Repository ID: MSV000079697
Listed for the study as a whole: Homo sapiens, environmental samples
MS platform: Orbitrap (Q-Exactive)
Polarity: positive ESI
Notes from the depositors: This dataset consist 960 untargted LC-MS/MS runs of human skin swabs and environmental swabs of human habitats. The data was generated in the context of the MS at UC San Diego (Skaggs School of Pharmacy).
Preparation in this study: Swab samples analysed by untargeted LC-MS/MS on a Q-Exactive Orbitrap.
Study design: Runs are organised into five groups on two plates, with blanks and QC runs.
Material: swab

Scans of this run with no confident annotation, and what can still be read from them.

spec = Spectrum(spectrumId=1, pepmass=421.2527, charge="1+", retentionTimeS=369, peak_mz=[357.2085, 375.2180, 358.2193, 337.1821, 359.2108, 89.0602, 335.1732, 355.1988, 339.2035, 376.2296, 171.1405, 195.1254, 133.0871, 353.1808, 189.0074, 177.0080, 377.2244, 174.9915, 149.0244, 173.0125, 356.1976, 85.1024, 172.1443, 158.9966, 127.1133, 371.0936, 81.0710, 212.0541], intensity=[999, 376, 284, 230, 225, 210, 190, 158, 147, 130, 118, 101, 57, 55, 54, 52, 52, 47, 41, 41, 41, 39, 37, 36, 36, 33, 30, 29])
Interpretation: Small ions: 133.0871 C6H13O3+, 89.0602 C4H9O2+. Often a marker: 89.0602 (polyethylene glycol unit); isomers are possible. No formula scored well. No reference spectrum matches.

spec = Spectrum(spectrumId=2, pepmass=232.1195, charge="1+", retentionTimeS=369, peak_mz=[150.0661, 83.0610, 148.0867, 107.0609, 151.0716, 110.0730, 124.0884, 190.1115, 109.0773, 151.0990, 149.0831, 150.1035, 112.0881, 136.0881, 175.0990, 192.1271, 189.1156, 214.1106, 101.0611, 122.0724, 98.0726, 188.0943, 95.0613, 81.0459, 174.1294, 97.0772, 96.0564, 135.0679, 111.0809, 111.0934], intensity=[999, 461, 210, 144, 94, 70, 68, 59, 49, 47, 39, 30, 27, 26, 25, 24, 23, 20, 20, 20, 20, 19, 19, 18, 17, 17, 15, 15, 14, 13], assignment=["C7H8N3O+", "C4H7N2+", "C8H10N3+", "C6H7N2+", "", "", "", "", "C6H9N2+", "C7H11N4+", "", "", "", "", "", "", "", "", "", "", "", "", "", "", "", "", "", "", "", ""])
Interpretation: Tentative composition C11H14N5O+. Another ion of the same compound would help confirm this. Confidence 0.84.

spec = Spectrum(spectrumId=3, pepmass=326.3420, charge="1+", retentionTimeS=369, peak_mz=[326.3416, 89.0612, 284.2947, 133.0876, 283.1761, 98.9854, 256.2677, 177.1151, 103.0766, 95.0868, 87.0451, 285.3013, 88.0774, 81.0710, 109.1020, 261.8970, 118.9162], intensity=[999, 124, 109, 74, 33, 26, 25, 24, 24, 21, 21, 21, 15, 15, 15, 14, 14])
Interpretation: The ion is C21H44NO+. A better scan would help confirm this.

spec = Spectrum(spectrumId=4, pepmass=171.1493, charge="1+", retentionTimeS=370, peak_mz=[130.0612, 100.1125, 171.1491, 128.1435, 89.0714, 149.9403, 83.0861, 131.9299, 111.0920, 126.1041, 90.9046, 112.0770, 124.0886, 110.0729, 113.1089, 85.0777, 154.1351, 98.0724, 138.0668, 86.0726, 86.0613, 85.0407, 112.0886, 101.0719, 146.0725, 83.0617, 147.9706, 112.0522, 97.0772, 93.0712, 128.0829, 111.0564, 126.0674, 167.9533, 126.0955, 105.0475], intensity=[999, 791, 600, 480, 438, 192, 83, 71, 69, 54, 51, 43, 40, 36, 36, 35, 34, 28, 25, 19, 18, 18, 17, 14, 13, 13, 13, 12, 12, 11, 11, 11, 11, 11, 11, 11], assignment=["", "C6H14N+", "C9H19N2O+ precursor", "C8H18N+", "C3H9N2O+", "", "C6H11+", "", "C6H11N2+", "", "", "C6H10NO+", "", "", "", "", "", "", "", "", "", "", "", "", "", "", "", "", "", "", "", "", "", "", "", ""])
Interpretation: Tentative composition C9H19N2O+. Confidence 0.64.

spec = Spectrum(spectrumId=5, pepmass=179.0930, charge="1+", retentionTimeS=370, peak_mz=[137.0822, 179.0928, 95.0608, 99.0557, 97.0401, 116.9721, 111.9686, 138.0860, 136.0870, 110.0715, 139.0615, 138.1024, 120.0559, 96.0561, 139.0976, 139.9879, 97.0765, 112.0874, 129.9789, 161.0821, 122.0714, 162.1025, 138.0670, 98.0483, 111.0917, 163.0976, 155.9746, 157.9740, 83.0608, 140.0817, 139.9634, 98.0717, 121.0763, 123.0917, 139.0737, 113.9640], intensity=[999, 242, 226, 195, 129, 110, 80, 76, 68, 64, 58, 54, 51, 44, 43, 42, 41, 37, 36, 35, 34, 31, 31, 27, 22, 20, 20, 19, 17, 17, 16, 16, 15, 15, 14, 13], assignment=["C6H9N4+", "C8H11N4O+ precursor", "C5H7N2+", "C4H7N2O+", "C4H5N2O+", "", "", "", "C7H10N3+", "C5H8N3+", "C5H7N4O+", "", "C6H6N3+", "C4H6N3+", "", "", "C5H9N2+", "", "", "", "", "", "", "", "", "", "", "", "", "", "", "", "", "", "", ""])
Interpretation: Ion C8H11N4O+, likely [M+H]+ of C8H10N4O; structure open. Confidence 0.83.

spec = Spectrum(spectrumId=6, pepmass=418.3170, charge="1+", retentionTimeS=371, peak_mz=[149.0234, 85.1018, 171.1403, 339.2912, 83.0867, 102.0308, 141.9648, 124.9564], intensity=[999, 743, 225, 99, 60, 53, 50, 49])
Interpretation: Small ions: 85.1018 C6H13+, 83.0867 C6H11+. No formula scored well. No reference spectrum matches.

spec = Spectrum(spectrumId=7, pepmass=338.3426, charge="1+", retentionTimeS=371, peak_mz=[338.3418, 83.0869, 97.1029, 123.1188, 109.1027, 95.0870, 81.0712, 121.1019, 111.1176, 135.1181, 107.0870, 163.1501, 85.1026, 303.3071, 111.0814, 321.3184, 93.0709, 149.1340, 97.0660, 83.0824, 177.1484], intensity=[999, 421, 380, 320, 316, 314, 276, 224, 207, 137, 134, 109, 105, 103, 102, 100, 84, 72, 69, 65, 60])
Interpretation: The ion is C22H44NO+.

spec = Spectrum(spectrumId=8, pepmass=273.2213, charge="1+", retentionTimeS=373, peak_mz=[273.2210, 150.1046, 203.1436, 201.1663, 97.0662, 232.1587, 145.1023, 135.0815, 121.1024, 121.0658, 109.1027, 123.0819, 95.0866, 163.1137, 107.0871, 119.0873, 111.0817, 187.0997, 232.0737, 81.0710, 159.1187, 258.2023, 177.1656, 149.0986, 109.0770, 228.1977, 97.0607, 175.1505, 79.0553], intensity=[999, 157, 80, 62, 53, 24, 19, 18, 18, 18, 18, 17, 16, 15, 15, 15, 15, 15, 14, 13, 13, 13, 13, 12, 12, 12, 11, 11, 9], assignment=["C19H29O+ precursor", "C10H14O+•", "C14H19O+", "", "", "", "C11H13+", "C9H11O+", "C9H13+", "C8H9O+", "", "", "C7H11+", "", "", "", "C7H11O+", "", "", "C6H9+", "", "", "", "", "", "", "", "", "C6H7+"])
Interpretation: Ion C19H29O+, likely [M+H]+ of C19H28O; structure open. Confidence 0.74.

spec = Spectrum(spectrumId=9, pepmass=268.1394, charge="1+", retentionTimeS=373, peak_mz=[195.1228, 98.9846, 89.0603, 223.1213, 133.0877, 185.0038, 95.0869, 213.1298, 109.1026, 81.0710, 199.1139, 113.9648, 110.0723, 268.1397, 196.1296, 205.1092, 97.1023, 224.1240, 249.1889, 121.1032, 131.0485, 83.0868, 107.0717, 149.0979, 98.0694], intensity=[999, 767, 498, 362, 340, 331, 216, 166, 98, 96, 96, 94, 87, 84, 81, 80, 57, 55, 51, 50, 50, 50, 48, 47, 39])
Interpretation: Tentative composition C10H22NO7+. The call may need more than this one scan.

spec = Spectrum(spectrumId=10, pepmass=202.1089, charge="1+", retentionTimeS=373, peak_mz=[161.0822, 202.1090, 179.0929, 124.0886, 120.0559, 162.0901, 163.0975, 134.0730, 95.0618, 122.0729, 121.0649, 136.0884, 93.0462, 175.1005, 128.1450, 132.9704, 135.0682, 80.0381, 187.1000, 162.1038, 81.0457, 83.0614, 79.0301, 119.0616, 185.0837, 150.9819, 111.9696, 137.0831, 121.0775, 123.0799, 110.0724, 107.0620, 108.0565, 131.9759, 162.0677, 123.0678], intensity=[999, 240, 160, 134, 130, 102, 69, 61, 54, 51, 50, 44, 44, 42, 42, 41, 38, 38, 36, 31, 22, 19, 19, 18, 17, 17, 17, 17, 15, 14, 14, 14, 13, 13, 13, 13], assignment=["C8H9N4+", "C10H12N5+ precursor", "", "", "C6H6N3+", "C8H10N4+•", "C8H11N4+", "", "", "", "", "", "", "", "", "", "", "", "", "", "", "", "", "", "", "", "", "", "", "", "", "", "", "", "", ""])
Interpretation: The ion is C10H12N5+. A better scan would help confirm this. Confidence 0.98.

spec = Spectrum(spectrumId=11, pepmass=176.1059, charge="1+", retentionTimeS=374, peak_mz=[176.1078, 136.0886, 82.0532, 95.0609, 135.0808, 137.0839, 134.0713, 135.0683, 110.0717, 136.0760, 161.0844, 94.0532, 149.0840, 149.0233, 122.0716, 93.0462, 109.0767, 137.0963, 108.0573, 111.0807, 120.0561, 108.0697, 154.0994, 94.0414, 96.0571, 83.0617, 107.0620, 81.0460, 150.1045, 124.0884, 96.0699, 148.0889, 111.0933, 119.0511, 160.0889, 88.0226], intensity=[999, 922, 679, 664, 641, 548, 539, 519, 468, 436, 209, 195, 185, 176, 157, 156, 148, 146, 141, 138, 135, 126, 120, 115, 104, 98, 91, 90, 88, 87, 85, 83, 79, 77, 76, 68], assignment=["C11H14NO+ precursor", "C9H12O+•", "", "", "C9H11O+", "C8H11NO+•", "", "C8H9NO+•", "", "C8H10NO+", "C10H11NO+•", "", "C9H11NO+•", "", "", "", "", "C9H13O+", "C7H8O+•", "C7H11O+", "", "", "", "C6H6O+•", "", "", "", "", "", "", "", "", "", "", "", ""])
Interpretation: Tentative composition C11H14NO+. Confidence 0.83.

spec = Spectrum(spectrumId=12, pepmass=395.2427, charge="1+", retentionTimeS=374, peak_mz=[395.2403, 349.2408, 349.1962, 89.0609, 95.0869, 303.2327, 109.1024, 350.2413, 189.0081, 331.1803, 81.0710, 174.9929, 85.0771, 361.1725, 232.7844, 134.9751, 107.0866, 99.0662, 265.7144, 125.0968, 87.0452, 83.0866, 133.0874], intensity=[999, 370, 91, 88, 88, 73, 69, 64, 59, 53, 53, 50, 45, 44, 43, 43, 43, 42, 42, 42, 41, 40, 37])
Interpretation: Small ions: 125.0968 C8H13O+, 109.1024 C8H13+, 107.0866 C8H11+, 99.0662 C3H7N4+, 85.0771 C4H9N2+, 83.0866 C6H11+, 81.0710 C6H9+. Ranked ion formulas (unconfirmed): C15H35N6O4S+ (61% of fragment height). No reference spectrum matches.

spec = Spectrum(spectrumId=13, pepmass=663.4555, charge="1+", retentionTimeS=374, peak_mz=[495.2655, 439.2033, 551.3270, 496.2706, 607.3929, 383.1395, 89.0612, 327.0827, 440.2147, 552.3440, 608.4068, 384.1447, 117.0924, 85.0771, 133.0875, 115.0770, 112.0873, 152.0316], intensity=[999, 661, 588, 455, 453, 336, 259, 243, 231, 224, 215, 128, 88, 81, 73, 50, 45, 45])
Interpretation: Likely Tris(2,4-di-tert-butylphenyl)phosphate, CC(C)(C)c1ccc(OP(=O)(Oc2ccc(C(C)(C)C)cc2C(C)(C)C)Oc2ccc(C(C)(C)C)cc2C(C)(C)C)c(C(C)(C)C)c1 (C42H63O4P, [M+H]+).

spec = Spectrum(spectrumId=14, pepmass=171.1493, charge="1+", retentionTimeS=376, peak_mz=[130.0612, 171.1491, 100.1125, 89.0715, 128.1435, 149.9405, 83.0861, 126.1041, 111.0931, 154.1357, 124.0887, 98.0728, 90.9045, 131.9315, 112.0882, 110.0729, 112.0772, 97.0774, 83.0615, 131.0658, 113.1085, 85.0773, 113.0723, 86.0724, 86.0613, 85.0407, 87.0563, 109.1024, 114.0675, 113.0358, 148.9788, 167.9529, 97.0659, 87.0931, 146.0731, 86.0976], intensity=[999, 594, 396, 395, 231, 100, 66, 57, 55, 47, 40, 36, 34, 33, 31, 31, 30, 30, 29, 29, 22, 18, 17, 17, 16, 15, 14, 13, 13, 13, 13, 13, 12, 12, 12, 11], assignment=["", "C9H19N2O+ precursor", "C6H14N+", "C3H9N2O+", "C8H18N+", "", "C6H11+", "", "", "", "", "", "", "", "", "", "", "", "", "", "", "", "", "", "", "", "", "", "", "", "", "", "", "", "", ""])
Interpretation: Tentative composition C9H19N2O+. Confidence 0.64.

spec = Spectrum(spectrumId=15, pepmass=179.0929, charge="1+", retentionTimeS=376, peak_mz=[137.0822, 179.0928, 95.0609, 99.0557, 97.0401, 116.9722, 110.0717, 138.0866, 136.0869, 120.0559, 138.1020, 139.0615, 96.0561, 139.0978, 111.9688, 97.0764, 161.0824, 139.9880, 122.0714, 138.0662, 112.0873, 98.0483, 111.0916, 162.1029, 163.0977, 140.0824, 155.9747, 109.0766, 129.9788, 124.0871, 83.0609, 157.9740, 98.0718, 151.0977, 164.1181, 111.0795], intensity=[999, 249, 211, 199, 137, 69, 65, 60, 58, 54, 52, 52, 43, 41, 40, 36, 33, 31, 30, 30, 30, 26, 23, 23, 22, 19, 18, 18, 17, 15, 14, 14, 13, 12, 12, 12], assignment=["C6H9N4+", "C8H11N4O+ precursor", "C5H7N2+", "C4H7N2O+", "C4H5N2O+", "", "C5H8N3+", "", "C7H10N3+", "C6H6N3+", "", "C5H7N4O+", "C4H6N3+", "", "", "", "", "", "", "", "", "", "", "", "", "", "", "", "", "", "", "", "", "", "", ""])
Interpretation: Ion C8H11N4O+, likely [M+H]+ of C8H10N4O; structure open. Confidence 0.83.

spec = Spectrum(spectrumId=16, pepmass=338.3421, charge="1+", retentionTimeS=377, peak_mz=[338.3419, 97.1017, 83.0862, 95.0871, 81.0705, 109.1018, 321.3207, 303.3093, 121.1028, 135.1183, 284.2998, 114.0925, 111.1177, 149.1339, 100.0769, 111.0816, 137.1337, 163.1496, 85.0771, 128.1085, 85.1026, 97.0659, 101.0608, 177.1663, 123.1180, 125.1339, 304.3110, 322.3260, 87.0454, 142.1235, 139.1122, 305.2126, 156.1399, 259.2113, 138.8844, 92.0002], intensity=[999, 473, 451, 338, 334, 327, 301, 273, 192, 189, 174, 150, 138, 104, 104, 97, 92, 87, 83, 77, 77, 75, 72, 70, 68, 68, 66, 65, 57, 54, 53, 53, 50, 49, 47, 40], assignment=["C22H44NO+ precursor", "C7H13+", "C6H11+", "", "C6H9+", "C8H13+", "", "", "", "", "", "C6H12NO+", "C8H15+", "C11H17+", "C5H10NO+", "C7H11O+", "C10H17+", "C12H19+", "", "", "", "C6H9O+", "", "", "", "", "", "", "", "C8H16NO+", "C9H15O+", "", "", "", "", ""])
Interpretation: The ion is C22H44NO+. A better scan would help confirm this. Confidence 0.96.
